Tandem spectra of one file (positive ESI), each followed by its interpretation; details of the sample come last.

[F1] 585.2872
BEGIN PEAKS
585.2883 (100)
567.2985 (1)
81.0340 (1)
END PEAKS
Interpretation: Tentative composition C24H50KO13+. This ion alone may not settle the call. RT = 2.4 min

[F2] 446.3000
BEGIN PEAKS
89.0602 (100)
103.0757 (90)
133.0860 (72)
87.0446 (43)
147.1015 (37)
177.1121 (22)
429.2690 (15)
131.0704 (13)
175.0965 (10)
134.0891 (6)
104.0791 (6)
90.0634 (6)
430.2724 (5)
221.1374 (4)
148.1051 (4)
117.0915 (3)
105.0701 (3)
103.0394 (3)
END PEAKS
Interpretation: Small ions: 103.0757 C5H11O2+, 89.0602 C4H9O2+, 87.0446 C4H7O2+. Possible markers: 89.0602 (polyethylene glycol unit). No confident formula. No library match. RT = 2.4 min

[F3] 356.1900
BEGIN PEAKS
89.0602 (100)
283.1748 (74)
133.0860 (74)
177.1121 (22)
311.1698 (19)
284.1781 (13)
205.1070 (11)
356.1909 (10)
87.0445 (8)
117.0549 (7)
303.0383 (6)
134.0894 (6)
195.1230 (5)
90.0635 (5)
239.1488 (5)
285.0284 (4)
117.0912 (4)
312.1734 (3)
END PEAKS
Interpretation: Neutral losses: CH3NO to 311.1698. Small ions: 117.0549 C5H9O3+, 89.0602 C4H9O2+, 87.0445 C4H7O2+. Possible markers: 89.0602 (polyethylene glycol unit). Tentative formulas, best first: C14H30NO9+ 0.36. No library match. RT = 2.4 min

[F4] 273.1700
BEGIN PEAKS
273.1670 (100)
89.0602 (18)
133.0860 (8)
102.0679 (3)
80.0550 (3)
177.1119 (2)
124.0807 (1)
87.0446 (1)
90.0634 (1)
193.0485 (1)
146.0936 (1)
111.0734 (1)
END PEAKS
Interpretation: Tentative formulas, best first: C14H25O5+ 0.80. The first would be C14H24O5 as [M+H]+. Assuming C14H25O5+: fragments: 89.0602 C4H9O2+, 87.0446 C4H7O2+. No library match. RT = 2.4 min

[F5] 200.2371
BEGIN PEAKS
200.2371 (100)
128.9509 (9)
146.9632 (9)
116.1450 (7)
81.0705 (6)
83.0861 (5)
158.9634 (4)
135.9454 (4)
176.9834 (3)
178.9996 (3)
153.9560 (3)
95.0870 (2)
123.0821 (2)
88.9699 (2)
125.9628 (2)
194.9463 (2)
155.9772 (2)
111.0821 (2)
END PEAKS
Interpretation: Tentative composition C13H30N+. RT = 2.4 min

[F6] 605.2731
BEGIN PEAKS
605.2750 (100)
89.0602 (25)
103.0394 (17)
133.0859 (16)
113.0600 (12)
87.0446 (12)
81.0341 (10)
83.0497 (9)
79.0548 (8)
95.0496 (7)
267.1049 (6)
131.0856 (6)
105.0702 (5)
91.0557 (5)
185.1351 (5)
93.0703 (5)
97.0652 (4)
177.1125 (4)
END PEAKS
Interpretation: Small ions: 131.0856 C10H11+, 113.0600 C6H9O2+, 105.0702 C8H9+, 103.0394 C4H7O3+, 97.0652 C6H9O+, 95.0496 C6H7O+, 93.0703 C7H9+, 89.0602 C4H9O2+, 87.0446 C4H7O2+, 83.0497 C5H7O+, 81.0341 C5H5O+, 79.0548 C6H7+. Possible markers: 89.0602 (polyethylene glycol unit). No confident formula. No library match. RT = 2.4 min

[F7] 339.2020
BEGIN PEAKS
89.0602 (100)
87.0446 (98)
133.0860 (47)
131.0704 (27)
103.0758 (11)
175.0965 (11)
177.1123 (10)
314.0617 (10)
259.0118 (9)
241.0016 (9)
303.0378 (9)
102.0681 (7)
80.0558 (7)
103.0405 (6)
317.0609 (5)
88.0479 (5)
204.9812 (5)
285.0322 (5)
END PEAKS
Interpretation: Ion C15H31O8+, likely [M+H]+ of C15H30O8; structure open. RT = 2.4 min.
Fragment ions: 175.0965 = C8H15O4+; 131.0704 = C6H11O3+; 103.0758 = C5H11O2+; 89.0602 = C4H9O2+; 87.0446 = C4H7O2+
Candidates for C15H30O8 [M+H]+, with the chance of each: COCCOCCOCCOCCOCCOCCC(=O)OC, p=0.32; none of these, p=0.68

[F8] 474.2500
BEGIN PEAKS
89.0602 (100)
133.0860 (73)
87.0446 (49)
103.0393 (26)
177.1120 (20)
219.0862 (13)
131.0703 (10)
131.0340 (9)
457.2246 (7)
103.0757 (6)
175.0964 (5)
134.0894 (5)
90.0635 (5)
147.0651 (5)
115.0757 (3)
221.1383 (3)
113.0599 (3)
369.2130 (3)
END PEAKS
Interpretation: Small ions: 103.0757 C5H11O2+, 103.0393 C4H7O3+, 89.0602 C4H9O2+, 87.0446 C4H7O2+. Possible markers: 89.0602 (polyethylene glycol unit). Tentative formulas, best first: C26H36NO7+ 0.38. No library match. RT = 2.4 min

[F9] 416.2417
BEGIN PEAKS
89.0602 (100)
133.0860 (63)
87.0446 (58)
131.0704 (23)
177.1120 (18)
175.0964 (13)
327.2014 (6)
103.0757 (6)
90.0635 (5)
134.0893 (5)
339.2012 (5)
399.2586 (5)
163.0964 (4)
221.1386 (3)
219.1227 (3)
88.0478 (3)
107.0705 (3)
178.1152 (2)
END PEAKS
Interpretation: Small ions: 103.0757 C5H11O2+, 89.0602 C4H9O2+, 87.0446 C4H7O2+. Possible markers: 89.0602 (polyethylene glycol unit). Tentative formulas, best first: C24H34NO5+ 0.25. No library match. RT = 2.5 min

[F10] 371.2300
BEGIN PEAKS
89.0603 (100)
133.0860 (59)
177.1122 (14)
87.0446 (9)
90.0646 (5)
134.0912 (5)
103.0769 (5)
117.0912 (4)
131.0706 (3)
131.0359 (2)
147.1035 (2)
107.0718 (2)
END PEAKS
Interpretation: [M+H]+ of C16H34O9, probably Octaethylene glycol, OCCOCCOCCOCCOCCOCCOCCOCCO. Likely class: Organooxygen compounds. RT = 2.5 min.
Fragment ions: 89.0603 = C4H9O2+; 87.0446 = C4H7O2+
Candidates for C16H34O9 [M+H]+, with the chance of each: Octaethylene glycol, OCCOCCOCCOCCOCCOCCOCCOCCO, p=0.76; none of these, p=0.24

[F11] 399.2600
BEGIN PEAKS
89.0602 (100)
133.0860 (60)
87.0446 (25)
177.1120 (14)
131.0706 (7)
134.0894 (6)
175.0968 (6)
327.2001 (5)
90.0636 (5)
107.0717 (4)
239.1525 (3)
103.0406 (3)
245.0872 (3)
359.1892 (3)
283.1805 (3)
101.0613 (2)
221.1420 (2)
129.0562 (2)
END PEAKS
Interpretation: Ion C18H39O9+, likely [M+H]+ of C18H38O9; structure open. RT = 2.5 min.
Fragment ions: 175.0968 = C8H15O4+; 131.0706 = C6H11O3+; 89.0602 = C4H9O2+; 87.0446 = C4H7O2+

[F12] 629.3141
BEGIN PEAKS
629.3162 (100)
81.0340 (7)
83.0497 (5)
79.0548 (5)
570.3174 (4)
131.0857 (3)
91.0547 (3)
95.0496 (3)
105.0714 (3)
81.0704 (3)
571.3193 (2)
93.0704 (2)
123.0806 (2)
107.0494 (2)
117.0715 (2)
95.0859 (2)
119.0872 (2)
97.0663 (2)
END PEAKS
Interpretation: [M+K]+ of C26H54O14, probably HO-PEG13-OH, OCCOCCOCCOCCOCCOCCOCCOCCOCCOCCOCCOCCOCCO. This ion alone may not settle the call. RT = 2.5 min.
Fragment ions: 629.3162 = precursor; 131.0857 = C10H11+; 123.0806 = C8H11O+; 107.0494 = C7H7O+; 95.0859 = C7H11+; 95.0496 = C6H7O+; 93.0704 = C7H9+; 91.0547 = C7H7+; 83.0497 = C5H7O+; 81.0704 = C6H9+; 81.0340 = C5H5O+; 79.0548 = C6H7+

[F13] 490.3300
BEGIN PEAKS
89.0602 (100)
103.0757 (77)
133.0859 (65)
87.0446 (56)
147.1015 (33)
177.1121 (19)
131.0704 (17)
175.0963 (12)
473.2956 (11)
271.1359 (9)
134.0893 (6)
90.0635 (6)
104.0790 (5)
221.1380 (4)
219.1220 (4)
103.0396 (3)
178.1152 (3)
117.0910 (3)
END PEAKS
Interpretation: Tentative formulas, best first: C25H49NO6P+ 0.63. The first would be C25H48NO6P as [M+H]+. Assuming C25H49NO6P+: main product ions: 147.1015 C7H15O3+, 131.0704 C6H11O3+, 103.0757 C5H11O2+, 87.0446 C4H7O2+. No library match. RT = 2.5 min

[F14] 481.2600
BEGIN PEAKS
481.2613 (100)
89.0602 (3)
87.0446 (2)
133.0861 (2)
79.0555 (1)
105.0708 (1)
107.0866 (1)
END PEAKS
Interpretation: [M+Na]+ of C20H42O11, probably decaethylene glycol, OCCOCCOCCOCCOCCOCCOCCOCCOCCOCCO. Likely class: Organooxygen compounds. This ion alone may not settle the call. RT = 2.5 min.
Fragment ions: 481.2613 = precursor; 107.0866 = C8H11+; 105.0708 = C8H9+; 89.0602 = C4H9O2+; 87.0446 = C4H7O2+

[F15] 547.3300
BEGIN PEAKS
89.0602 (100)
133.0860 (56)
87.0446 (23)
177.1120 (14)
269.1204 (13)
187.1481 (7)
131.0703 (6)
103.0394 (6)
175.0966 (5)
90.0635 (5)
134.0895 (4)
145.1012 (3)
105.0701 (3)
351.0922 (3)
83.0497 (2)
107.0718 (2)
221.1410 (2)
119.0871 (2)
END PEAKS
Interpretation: [M+H]+ of C24H50O13, probably dodecaethylene glycol, OCCOCCOCCOCCOCCOCCOCCOCCOCCOCCOCCOCCO. Likely class: Organooxygen compounds. RT = 2.5 min.
Fragment ions: 187.1481 = C14H19+; 175.0966 = C8H15O4+; 131.0703 = C6H11O3+; 103.0394 = C4H7O3+; 89.0602 = C4H9O2+; 87.0446 = C4H7O2+
Candidates for C24H50O13 [M+H]+, with the chance of each: dodecaethylene glycol, OCCOCCOCCOCCOCCOCCOCCOCCOCCOCCOCCOCCO, p=0.81; none of these, p=0.19

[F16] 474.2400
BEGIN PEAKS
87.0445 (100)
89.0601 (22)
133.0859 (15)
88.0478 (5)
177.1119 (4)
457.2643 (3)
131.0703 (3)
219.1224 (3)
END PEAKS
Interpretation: Small ions: 89.0601 C4H9O2+, 87.0445 C4H7O2+. Possible markers: 89.0601 (polyethylene glycol unit). No confident formula. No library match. RT = 2.5 min

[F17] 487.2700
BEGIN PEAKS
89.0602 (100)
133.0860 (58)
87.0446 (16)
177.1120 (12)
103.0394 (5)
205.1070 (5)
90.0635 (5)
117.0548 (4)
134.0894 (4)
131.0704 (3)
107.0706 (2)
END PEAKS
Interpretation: Tentative formulas, best first: C28H39O7+ 0.80. Assuming C28H39O7+: assigned ions: 205.1070 C9H17O5+, 117.0548 C5H9O3+, 103.0394 C4H7O3+, 87.0446 C4H7O2+. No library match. RT = 2.5 min

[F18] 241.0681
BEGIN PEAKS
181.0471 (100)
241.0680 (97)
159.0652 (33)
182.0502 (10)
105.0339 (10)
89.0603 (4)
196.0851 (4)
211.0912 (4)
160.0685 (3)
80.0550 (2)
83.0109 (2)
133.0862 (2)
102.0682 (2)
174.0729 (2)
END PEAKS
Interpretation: [M+Na]+ of C9H14O6, probably triacetin, CC(=O)OCC(COC(C)=O)OC(C)=O. RT = 2.5 min.
Fragment ions: 241.0680 = precursor; 181.0471 = C7H10NaO4+ loss of C2H4O2; 159.0652 = C7H11O4+ loss of C2H3NaO2; 105.0339 = C7H5O+; 89.0603 = C4H9O2+
Candidates for C9H14O6 [M+Na]+, with the chance of each: triacetin, CC(=O)OCC(COC(C)=O)OC(C)=O, p=0.87; none of these, p=0.13

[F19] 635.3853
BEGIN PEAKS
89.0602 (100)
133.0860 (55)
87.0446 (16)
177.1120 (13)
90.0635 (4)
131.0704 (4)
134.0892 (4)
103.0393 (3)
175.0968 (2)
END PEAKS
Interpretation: [M+H]+ of C28H58O15, probably HO-PEG14-OH, OCCOCCOCCOCCOCCOCCOCCOCCOCCOCCOCCOCCOCCOCCO. RT = 2.5 min.
Fragment ions: 131.0704 = C6H11O3+; 89.0602 = C4H9O2+; 87.0446 = C4H7O2+
Candidates for C28H58O15 [M+H]+, with the chance of each: HO-PEG14-OH, OCCOCCOCCOCCOCCOCCOCCOCCOCCOCCOCCOCCOCCOCCO, p=0.83; none of these, p=0.17

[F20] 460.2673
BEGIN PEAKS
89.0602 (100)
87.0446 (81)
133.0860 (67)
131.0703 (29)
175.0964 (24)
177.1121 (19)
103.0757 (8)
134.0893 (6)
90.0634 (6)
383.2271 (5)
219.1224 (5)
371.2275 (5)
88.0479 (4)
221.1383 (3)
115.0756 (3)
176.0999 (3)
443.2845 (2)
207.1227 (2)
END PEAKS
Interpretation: Small ions: 103.0757 C5H11O2+, 89.0602 C4H9O2+, 87.0446 C4H7O2+. Possible markers: 89.0602 (polyethylene glycol unit). Tentative formulas, best first: C24H39NNaO6+ 0.15. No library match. RT = 2.5 min

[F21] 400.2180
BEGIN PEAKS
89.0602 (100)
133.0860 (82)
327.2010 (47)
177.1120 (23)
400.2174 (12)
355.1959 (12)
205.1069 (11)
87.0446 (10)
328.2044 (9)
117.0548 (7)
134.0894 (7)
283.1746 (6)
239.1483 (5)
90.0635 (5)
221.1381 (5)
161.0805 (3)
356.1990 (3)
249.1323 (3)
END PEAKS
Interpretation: Tentative formulas, best first: C16H34NO10+ 0.86. The first would be C16H30O10 as [M+NH4]+. Assuming C16H34NO10+: fragment formulas: 355.1959 C15H31O9+, 327.2010 C14H31O8+, 283.1746 C12H27O7+, 239.1483 C10H23O6+, 221.1381 C10H21O5+, 205.1069 C9H17O5+, 117.0548 C5H9O3+, 89.0602 C4H9O2+, 87.0446 C4H7O2+. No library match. RT = 2.5 min

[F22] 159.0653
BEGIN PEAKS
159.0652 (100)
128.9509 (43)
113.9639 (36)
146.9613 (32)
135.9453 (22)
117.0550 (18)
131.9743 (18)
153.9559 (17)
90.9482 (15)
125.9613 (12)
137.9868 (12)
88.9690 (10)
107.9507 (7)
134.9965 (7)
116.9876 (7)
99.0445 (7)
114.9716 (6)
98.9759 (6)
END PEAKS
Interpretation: Tentative composition C7H11O4+. Possibly formed in the source. Some main peaks are unassigned, so the spectrum may be mixed. RT = 2.5 min

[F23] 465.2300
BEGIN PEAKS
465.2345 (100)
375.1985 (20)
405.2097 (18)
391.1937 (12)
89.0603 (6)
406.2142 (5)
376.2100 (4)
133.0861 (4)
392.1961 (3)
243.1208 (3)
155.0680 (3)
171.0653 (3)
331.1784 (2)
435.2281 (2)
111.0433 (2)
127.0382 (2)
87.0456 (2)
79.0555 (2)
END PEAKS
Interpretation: Tentative composition C19H38NaO11+. This ion alone may not settle the call. RT = 2.6 min.
Fragment ions: 465.2345 = precursor; 405.2097 = C17H34NaO9+ loss of C2H4O2; 391.1937 = C16H32NaO9+ loss of C3H6O2; 375.1985 = C16H32NaO8+ loss of C3H6O3; 243.1208 = C10H20NaO5+; 171.0653 = C8H11O4+; 155.0680 = C6H12NaO3+; 89.0603 = C4H9O2+

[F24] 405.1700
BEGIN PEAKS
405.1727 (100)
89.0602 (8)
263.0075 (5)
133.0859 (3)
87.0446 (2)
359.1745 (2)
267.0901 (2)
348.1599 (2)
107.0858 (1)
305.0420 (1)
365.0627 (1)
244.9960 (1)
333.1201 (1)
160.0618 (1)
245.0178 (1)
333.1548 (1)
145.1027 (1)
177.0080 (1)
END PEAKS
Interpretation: Small ions: 107.0858 C8H11+, 89.0602 C4H9O2+, 87.0446 C4H7O2+. Possible markers: 89.0602 (polyethylene glycol unit). No confident formula. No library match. RT = 2.6 min

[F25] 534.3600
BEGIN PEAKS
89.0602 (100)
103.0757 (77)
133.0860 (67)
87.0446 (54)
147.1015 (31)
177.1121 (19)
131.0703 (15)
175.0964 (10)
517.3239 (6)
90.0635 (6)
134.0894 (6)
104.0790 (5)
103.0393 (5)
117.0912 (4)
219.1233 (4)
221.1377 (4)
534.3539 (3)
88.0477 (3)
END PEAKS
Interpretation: Small ions: 103.0757 C5H11O2+, 89.0602 C4H9O2+, 87.0446 C4H7O2+. Possible markers: 89.0602 (polyethylene glycol unit). No confident formula. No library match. RT = 2.6 min

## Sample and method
Organism or sample type: Homo sapiens
Instrument: Q Exactive
Preparation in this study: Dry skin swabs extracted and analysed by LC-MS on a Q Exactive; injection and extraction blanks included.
Time: 4 days since placement
Clinical group: pre rupture
Material: skin swab, left hip (dry swab)
Project: Swabs from Forensics Body Decomposition Project
